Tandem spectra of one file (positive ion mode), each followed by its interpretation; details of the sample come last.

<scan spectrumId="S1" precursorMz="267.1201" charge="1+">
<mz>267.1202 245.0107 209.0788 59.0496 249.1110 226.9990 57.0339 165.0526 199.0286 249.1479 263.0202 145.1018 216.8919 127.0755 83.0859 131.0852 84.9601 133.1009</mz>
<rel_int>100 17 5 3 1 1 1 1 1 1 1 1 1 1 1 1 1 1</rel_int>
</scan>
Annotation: Ion C12H20NaO5+, likely [M+Na]+ of C12H20O5; structure open. It comes off at 1.2 min.

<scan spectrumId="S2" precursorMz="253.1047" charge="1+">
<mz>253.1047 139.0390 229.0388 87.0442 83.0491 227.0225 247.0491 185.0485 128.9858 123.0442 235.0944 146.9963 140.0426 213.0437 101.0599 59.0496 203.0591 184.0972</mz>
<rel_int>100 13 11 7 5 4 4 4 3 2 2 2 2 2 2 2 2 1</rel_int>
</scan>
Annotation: Ion C11H18NaO5+, likely [M+Na]+ of C11H18O5; structure open. It comes off at 1.2 min.

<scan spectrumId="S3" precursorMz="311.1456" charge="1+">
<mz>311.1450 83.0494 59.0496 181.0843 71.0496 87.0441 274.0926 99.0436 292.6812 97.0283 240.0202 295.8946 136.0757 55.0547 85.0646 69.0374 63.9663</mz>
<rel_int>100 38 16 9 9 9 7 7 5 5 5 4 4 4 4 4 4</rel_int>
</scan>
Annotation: Ion formula probably C14H24NaO6+. It comes off at 1.2 min.
Peak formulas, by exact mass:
  55.0547 = C4H7+
  59.0496 = C3H7O+
  71.0496 = C4H7O+
  83.0494 = C5H7O+
  85.0646 = C5H9O+
  87.0441 = C4H7O2+
  97.0283 = C5H5O2+
  99.0436 = C5H7O2+
  181.0843 = C8H14NaO3+
  311.1450 = C14H24NaO6+ (precursor)
Possible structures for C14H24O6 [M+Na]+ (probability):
  oscr#13, CC1OC(OCCCCCC=CC(=O)O)C(O)CC1O, p=10%
  ascr#13, CC(CCCC=CC(=O)O)OC1OC(C)C(O)CC1O, p=4%
  not listed, p=86%

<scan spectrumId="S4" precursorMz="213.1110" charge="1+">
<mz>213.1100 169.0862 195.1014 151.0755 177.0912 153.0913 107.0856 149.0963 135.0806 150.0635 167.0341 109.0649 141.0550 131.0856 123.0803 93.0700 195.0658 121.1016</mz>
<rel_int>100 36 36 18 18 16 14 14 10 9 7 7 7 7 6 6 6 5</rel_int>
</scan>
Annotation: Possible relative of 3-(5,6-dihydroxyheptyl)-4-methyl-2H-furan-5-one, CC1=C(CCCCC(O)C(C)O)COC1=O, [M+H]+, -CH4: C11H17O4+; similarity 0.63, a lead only. Formula candidates: C11H17O4+ 0.84. If C11H17O4+: fragment formulas: 195.1014 C11H15O3+, 177.0912 C11H13O2+, 169.0862 C9H13O3+, 153.0913 C9H13O2+, 151.0755 C9H11O2+, 149.0963 C10H13O+, 141.0550 C7H9O3+, 135.0806 C9H11O+, 131.0856 C10H11+, 123.0803 C8H11O+, 121.1016 C9H13+, 109.0649 C7H9O+, 107.0856 C8H11+, 93.0700 C7H9+. Losses from the precursor: H2O to 195.1014, 2 H2O to 177.0912, CH2O2 + H2O to 149.0963. It comes off at 1.3 min.

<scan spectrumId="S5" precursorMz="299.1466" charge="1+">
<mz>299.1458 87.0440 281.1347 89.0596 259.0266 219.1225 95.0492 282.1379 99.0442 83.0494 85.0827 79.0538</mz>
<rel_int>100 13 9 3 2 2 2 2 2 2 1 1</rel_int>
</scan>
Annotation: Ion C13H24NaO6+, likely [M+Na]+ of C13H24O6; structure open. This scan alone may not settle the call. It comes off at 1.3 min.
Peak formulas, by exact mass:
  79.0538 = C6H7+
  83.0494 = C5H7O+
  87.0440 = C4H7O2+
  89.0596 = C4H9O2+
  95.0492 = C6H7O+
  99.0442 = C5H7O2+
  219.1225 = C10H19O5+
  281.1347 = C13H22NaO5+
  299.1458 = C13H24NaO6+ (precursor)

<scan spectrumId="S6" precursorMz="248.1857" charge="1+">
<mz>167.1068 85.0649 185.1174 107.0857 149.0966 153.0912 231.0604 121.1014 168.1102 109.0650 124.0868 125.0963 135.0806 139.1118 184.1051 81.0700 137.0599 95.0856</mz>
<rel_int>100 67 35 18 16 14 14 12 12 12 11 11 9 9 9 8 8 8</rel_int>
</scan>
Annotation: Ion C12H26NO4+, likely [M+NH4]+ of C12H22O4; structure open. It comes off at 1.3 min.
Peak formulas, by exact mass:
  81.0700 = C6H9+
  85.0649 = C5H9O+
  95.0856 = C7H11+
  107.0857 = C8H11+
  109.0650 = C7H9O+
  121.1014 = C9H13+
  125.0963 = C8H13O+
  135.0806 = C9H11O+
  139.1118 = C9H15O+
  149.0966 = C10H13O+
  153.0912 = C9H13O2+
  167.1068 = C10H15O2+
  185.1174 = C10H17O3+

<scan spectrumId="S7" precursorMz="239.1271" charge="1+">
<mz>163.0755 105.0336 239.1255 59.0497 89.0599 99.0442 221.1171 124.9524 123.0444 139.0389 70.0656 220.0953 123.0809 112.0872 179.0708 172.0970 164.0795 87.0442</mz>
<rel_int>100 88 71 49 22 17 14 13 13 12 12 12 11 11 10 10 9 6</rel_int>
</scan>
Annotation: Losses from the precursor: H2O to 221.1171. Low-mass fragments fit 123.0809 C8H11O+, 89.0599 C4H9O2+, 87.0442 C4H7O2+, 70.0656 C4H8N+, 59.0497 C3H7O+. Often a marker: 89.0599 (polyethylene glycol unit); isomers are possible. It comes off at 1.4 min.

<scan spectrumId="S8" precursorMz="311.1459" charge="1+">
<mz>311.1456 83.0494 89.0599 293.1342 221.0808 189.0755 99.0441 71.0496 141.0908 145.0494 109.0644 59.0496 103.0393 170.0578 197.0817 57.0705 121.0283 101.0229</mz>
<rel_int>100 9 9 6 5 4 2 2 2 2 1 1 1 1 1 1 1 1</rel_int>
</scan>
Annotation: Ion formula probably C14H24NaO6+. This scan alone may not settle the call. It comes off at 1.5 min.
Peak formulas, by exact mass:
  57.0705 = C4H9+
  59.0496 = C3H7O+
  71.0496 = C4H7O+
  83.0494 = C5H7O+
  89.0599 = C4H9O2+
  99.0441 = C5H7O2+
  101.0229 = C4H5O3+
  103.0393 = C4H7O3+
  109.0644 = C7H9O+
  121.0283 = C7H5O2+
  141.0908 = C8H13O2+
  145.0494 = C6H9O4+
  170.0578 = C8H10O4+•
  189.0755 = C8H13O5+
  197.0817 = C10H13O4+
  311.1456 = C14H24NaO6+ (precursor)

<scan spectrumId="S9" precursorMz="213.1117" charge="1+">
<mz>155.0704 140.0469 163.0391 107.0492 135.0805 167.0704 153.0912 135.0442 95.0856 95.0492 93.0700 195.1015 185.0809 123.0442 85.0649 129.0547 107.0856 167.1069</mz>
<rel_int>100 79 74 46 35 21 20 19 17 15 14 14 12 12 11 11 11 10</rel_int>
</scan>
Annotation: Ion C11H17O4+, likely [M+H]+ of C11H16O4; structure open. This scan alone may not settle the call. It comes off at 1.5 min.
Peak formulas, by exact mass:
  85.0649 = C5H9O+
  93.0700 = C7H9+
  95.0492 = C6H7O+
  95.0856 = C7H11+
  107.0492 = C7H7O+
  107.0856 = C8H11+
  123.0442 = C7H7O2+
  129.0547 = C6H9O3+
  135.0442 = C8H7O2+
  135.0805 = C9H11O+
  140.0469 = C7H8O3+•
  153.0912 = C9H13O2+
  155.0704 = C8H11O3+
  167.0704 = C9H11O3+
  167.1069 = C10H15O2+
  185.0809 = C9H13O4+
  195.1015 = C11H15O3+

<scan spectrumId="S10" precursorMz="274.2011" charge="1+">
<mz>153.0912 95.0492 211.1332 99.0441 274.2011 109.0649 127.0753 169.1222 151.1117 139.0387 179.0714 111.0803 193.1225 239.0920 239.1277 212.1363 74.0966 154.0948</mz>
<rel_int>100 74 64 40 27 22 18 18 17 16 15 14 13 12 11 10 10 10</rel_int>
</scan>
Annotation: Ion formula probably C14H28NO4+. This scan alone may not settle the call. It comes off at 1.6 min.
Peak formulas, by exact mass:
  95.0492 = C6H7O+
  99.0441 = C5H7O2+
  109.0649 = C7H9O+
  111.0803 = C7H11O+
  127.0753 = C7H11O2+
  139.0387 = C7H7O3+
  169.1222 = C10H17O2+
  193.1225 = C12H17O2+
  211.1332 = C12H19O3+
  274.2011 = C14H28NO4+ (precursor)

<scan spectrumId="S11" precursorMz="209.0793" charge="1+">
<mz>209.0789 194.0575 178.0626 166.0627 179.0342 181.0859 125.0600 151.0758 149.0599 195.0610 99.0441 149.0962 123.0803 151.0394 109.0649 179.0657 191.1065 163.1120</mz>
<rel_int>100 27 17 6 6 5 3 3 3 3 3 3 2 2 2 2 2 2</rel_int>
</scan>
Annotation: No annotation. It comes off at 1.6 min.

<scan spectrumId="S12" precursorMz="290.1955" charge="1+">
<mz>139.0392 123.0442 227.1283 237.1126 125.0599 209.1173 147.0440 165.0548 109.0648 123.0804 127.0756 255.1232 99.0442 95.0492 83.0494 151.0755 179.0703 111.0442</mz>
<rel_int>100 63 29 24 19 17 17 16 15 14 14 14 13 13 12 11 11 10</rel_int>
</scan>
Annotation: Ion formula probably C14H28NO5+. This scan alone may not settle the call. It comes off at 1.7 min.
Peak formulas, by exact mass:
  83.0494 = C5H7O+
  95.0492 = C6H7O+
  99.0442 = C5H7O2+
  109.0648 = C7H9O+
  111.0442 = C6H7O2+
  123.0442 = C7H7O2+
  123.0804 = C8H11O+
  125.0599 = C7H9O2+
  127.0756 = C7H11O2+
  139.0392 = C7H7O3+
  147.0440 = C9H7O2+
  151.0755 = C9H11O2+
  209.1173 = C12H17O3+
  227.1283 = C12H19O4+

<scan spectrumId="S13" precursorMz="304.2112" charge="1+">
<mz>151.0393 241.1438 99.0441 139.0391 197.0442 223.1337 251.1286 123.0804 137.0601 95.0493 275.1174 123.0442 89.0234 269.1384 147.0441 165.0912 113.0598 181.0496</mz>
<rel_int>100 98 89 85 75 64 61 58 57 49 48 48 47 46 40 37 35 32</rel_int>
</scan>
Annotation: Ion formula probably C15H30NO5+. The call may need more than this one scan. It comes off at 1.7 min.
Peak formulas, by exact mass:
  89.0234 = C3H5O3+
  95.0493 = C6H7O+
  99.0441 = C5H7O2+
  113.0598 = C6H9O2+
  123.0442 = C7H7O2+
  123.0804 = C8H11O+
  137.0601 = C8H9O2+
  139.0391 = C7H7O3+
  147.0441 = C9H7O2+
  151.0393 = C8H7O3+
  165.0912 = C10H13O2+
  223.1337 = C13H19O3+
  241.1438 = C13H21O4+

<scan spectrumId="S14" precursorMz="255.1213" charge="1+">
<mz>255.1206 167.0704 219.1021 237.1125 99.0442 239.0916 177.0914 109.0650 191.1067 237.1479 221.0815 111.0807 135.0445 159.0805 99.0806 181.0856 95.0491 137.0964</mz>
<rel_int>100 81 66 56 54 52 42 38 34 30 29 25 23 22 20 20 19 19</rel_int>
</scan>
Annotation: Formula candidates: C13H19O5+ 0.84. The first would be C13H18O5 as [M+H]+. If C13H19O5+: assigned ions: 239.0916 C12H15O5+, 237.1125 C13H17O4+, 221.0815 C12H13O4+, 219.1021 C13H15O3+, 191.1067 C12H15O2+, 181.0856 C10H13O3+, 177.0914 C11H13O2+, 167.0704 C9H11O3+, 159.0805 C11H11O+, 137.0964 C9H13O+, 135.0445 C8H7O2+, 111.0807 C7H11O+, 109.0650 C7H9O+, 99.0806 C6H11O+, 99.0442 C5H7O2+, 95.0491 C6H7O+. It comes off at 1.8 min.

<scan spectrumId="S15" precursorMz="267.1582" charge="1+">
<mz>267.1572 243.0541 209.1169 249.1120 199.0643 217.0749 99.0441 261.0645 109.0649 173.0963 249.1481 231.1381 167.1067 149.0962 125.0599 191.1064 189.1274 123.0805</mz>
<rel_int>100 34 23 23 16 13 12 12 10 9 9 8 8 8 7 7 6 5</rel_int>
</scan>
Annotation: Losses from the precursor: H2O to 249.1481, 2 H2O to 231.1381. It comes off at 1.8 min.

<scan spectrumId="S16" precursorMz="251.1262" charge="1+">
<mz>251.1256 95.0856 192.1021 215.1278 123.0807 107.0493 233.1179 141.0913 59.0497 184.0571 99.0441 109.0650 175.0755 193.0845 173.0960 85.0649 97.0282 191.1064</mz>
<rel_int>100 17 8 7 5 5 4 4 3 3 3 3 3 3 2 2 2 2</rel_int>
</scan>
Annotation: Ion formula probably C12H20NaO4+. It comes off at 1.8 min.
Peak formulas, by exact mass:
  59.0497 = C3H7O+
  85.0649 = C5H9O+
  95.0856 = C7H11+
  97.0282 = C5H5O2+
  99.0441 = C5H7O2+
  107.0493 = C7H7O+
  109.0650 = C7H9O+
  123.0807 = C8H11O+
  141.0913 = C8H13O2+
  173.0960 = C12H13O+
  191.1064 = C12H15O2+
  193.0845 = C9H14NaO3+
  215.1278 = C11H19O4+
  251.1256 = C12H20NaO4+ (precursor)

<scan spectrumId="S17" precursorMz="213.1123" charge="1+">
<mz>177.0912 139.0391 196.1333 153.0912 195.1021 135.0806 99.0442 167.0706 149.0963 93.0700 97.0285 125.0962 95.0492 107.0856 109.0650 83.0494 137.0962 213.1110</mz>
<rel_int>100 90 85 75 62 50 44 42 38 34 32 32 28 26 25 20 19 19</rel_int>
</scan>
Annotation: Ion C11H17O4+, likely [M+H]+ of C11H16O4; structure open. It comes off at 1.9 min.
Peak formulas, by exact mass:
  83.0494 = C5H7O+
  93.0700 = C7H9+
  95.0492 = C6H7O+
  97.0285 = C5H5O2+
  99.0442 = C5H7O2+
  107.0856 = C8H11+
  109.0650 = C7H9O+
  125.0962 = C8H13O+
  135.0806 = C9H11O+
  137.0962 = C9H13O+
  139.0391 = C7H7O3+
  149.0963 = C10H13O+
  153.0912 = C9H13O2+
  167.0706 = C9H11O3+
  177.0912 = C11H13O2+
  195.1021 = C11H15O3+
  213.1110 = C11H17O4+ (precursor)

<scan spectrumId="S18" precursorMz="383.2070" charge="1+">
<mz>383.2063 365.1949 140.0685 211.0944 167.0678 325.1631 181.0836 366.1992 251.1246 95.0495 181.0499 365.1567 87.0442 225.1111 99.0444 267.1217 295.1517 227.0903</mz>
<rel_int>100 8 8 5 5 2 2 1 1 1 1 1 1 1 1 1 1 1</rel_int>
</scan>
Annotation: Low-mass fragments fit 95.0495 C6H7O+, 87.0442 C4H7O2+. It comes off at 1.9 min.

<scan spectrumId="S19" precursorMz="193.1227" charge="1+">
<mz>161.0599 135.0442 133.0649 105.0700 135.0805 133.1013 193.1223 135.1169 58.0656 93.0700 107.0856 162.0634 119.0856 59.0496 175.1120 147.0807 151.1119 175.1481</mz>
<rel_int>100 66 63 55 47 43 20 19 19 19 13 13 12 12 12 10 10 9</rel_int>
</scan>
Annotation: Composition C12H17O2+; not identified further. It comes off at 1.9 min.
Peak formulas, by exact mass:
  59.0496 = C3H7O+
  93.0700 = C7H9+
  105.0700 = C8H9+
  107.0856 = C8H11+
  119.0856 = C9H11+
  133.0649 = C9H9O+
  133.1013 = C10H13+
  135.0442 = C8H7O2+
  135.0805 = C9H11O+
  135.1169 = C10H15+
  147.0807 = C10H11O+
  151.1119 = C10H15O+
  175.1120 = C12H15O+
  193.1223 = C12H17O2+ (precursor)

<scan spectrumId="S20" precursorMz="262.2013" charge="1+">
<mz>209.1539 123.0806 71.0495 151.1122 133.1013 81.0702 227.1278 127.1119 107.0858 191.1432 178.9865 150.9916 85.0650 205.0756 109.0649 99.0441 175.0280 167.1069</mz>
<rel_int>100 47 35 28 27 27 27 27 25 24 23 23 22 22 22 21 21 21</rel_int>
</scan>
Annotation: Ion C13H28NO4+, likely [M+NH4]+ of C13H24O4; structure open. It comes off at 2.0 min.
Peak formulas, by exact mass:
  71.0495 = C4H7O+
  81.0702 = C6H9+
  85.0650 = C5H9O+
  99.0441 = C5H7O2+
  107.0858 = C8H11+
  109.0649 = C7H9O+
  123.0806 = C8H11O+
  127.1119 = C8H15O+
  133.1013 = C10H13+
  151.1122 = C10H15O+
  167.1069 = C10H15O2+
  191.1432 = C13H19O+
  209.1539 = C13H21O2+

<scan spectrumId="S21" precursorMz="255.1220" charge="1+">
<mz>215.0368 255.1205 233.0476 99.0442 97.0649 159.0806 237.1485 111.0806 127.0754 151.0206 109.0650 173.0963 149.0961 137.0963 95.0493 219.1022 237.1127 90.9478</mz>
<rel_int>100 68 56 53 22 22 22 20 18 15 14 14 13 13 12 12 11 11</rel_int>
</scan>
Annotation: Losses from the precursor: H2O to 237.1127, 2 H2O to 219.1022, C6H10O4 to 109.0650. It comes off at 2.0 min.

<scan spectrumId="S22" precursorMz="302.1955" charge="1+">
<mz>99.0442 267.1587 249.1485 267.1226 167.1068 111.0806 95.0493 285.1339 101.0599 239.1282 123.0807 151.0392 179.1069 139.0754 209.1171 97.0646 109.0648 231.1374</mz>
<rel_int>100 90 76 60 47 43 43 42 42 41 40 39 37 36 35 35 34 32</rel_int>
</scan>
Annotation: Ion formula probably C15H28NO5+. It comes off at 2.0 min.
Peak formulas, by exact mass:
  95.0493 = C6H7O+
  97.0646 = C6H9O+
  99.0442 = C5H7O2+
  101.0599 = C5H9O2+
  109.0648 = C7H9O+
  111.0806 = C7H11O+
  123.0807 = C8H11O+
  139.0754 = C8H11O2+
  151.0392 = C8H7O3+
  167.1068 = C10H15O2+
  209.1171 = C12H17O3+
  231.1374 = C15H19O2+
  239.1282 = C13H19O4+
  249.1485 = C15H21O3+
  267.1587 = C15H23O4+

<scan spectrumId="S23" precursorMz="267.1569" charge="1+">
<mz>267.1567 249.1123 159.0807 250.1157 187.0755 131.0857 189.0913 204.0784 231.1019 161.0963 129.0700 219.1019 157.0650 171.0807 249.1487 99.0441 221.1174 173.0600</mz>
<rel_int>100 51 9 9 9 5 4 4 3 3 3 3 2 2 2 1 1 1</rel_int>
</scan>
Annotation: Ion formula probably C13H24NaO4+. This scan alone may not settle the call. It comes off at 2.0 min.

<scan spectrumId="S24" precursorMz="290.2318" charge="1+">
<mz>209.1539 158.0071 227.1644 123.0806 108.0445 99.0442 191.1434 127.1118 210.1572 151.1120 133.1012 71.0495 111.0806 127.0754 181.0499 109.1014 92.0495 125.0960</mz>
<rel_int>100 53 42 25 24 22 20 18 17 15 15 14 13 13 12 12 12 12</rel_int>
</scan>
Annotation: Ion formula probably C15H32NO4+. It comes off at 2.0 min.
Peak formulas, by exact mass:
  71.0495 = C4H7O+
  99.0442 = C5H7O2+
  109.1014 = C8H13+
  111.0806 = C7H11O+
  123.0806 = C8H11O+
  125.0960 = C8H13O+
  127.0754 = C7H11O2+
  127.1118 = C8H15O+
  133.1012 = C10H13+
  151.1120 = C10H15O+
  191.1434 = C13H19O+
  209.1539 = C13H21O2+
  227.1644 = C13H23O3+

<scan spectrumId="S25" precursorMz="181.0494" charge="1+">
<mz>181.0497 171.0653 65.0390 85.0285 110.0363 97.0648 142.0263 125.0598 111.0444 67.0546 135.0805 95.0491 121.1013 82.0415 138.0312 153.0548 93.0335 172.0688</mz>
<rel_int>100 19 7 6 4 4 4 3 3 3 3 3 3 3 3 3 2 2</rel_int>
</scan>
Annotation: Composition C9H9O4+; not identified further. May be an in-source fragment. It comes off at 2.1 min.
Peak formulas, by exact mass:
  65.0390 = C5H5+
  67.0546 = C5H7+
  85.0285 = C4H5O2+
  93.0335 = C6H5O+
  95.0491 = C6H7O+
  97.0648 = C6H9O+
  110.0363 = C6H6O2+•
  111.0444 = C6H7O2+
  125.0598 = C7H9O2+
  138.0312 = C7H6O3+•
  142.0263 = C6H6O4+•
  153.0548 = C8H9O3+
  181.0497 = C9H9O4+ (precursor)

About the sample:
Species: Homo sapiens
Instrument: Q Exactive
Material: arm skin swab
Time: day 14
Method: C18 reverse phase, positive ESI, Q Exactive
Extract: ethanol-water (9:1)
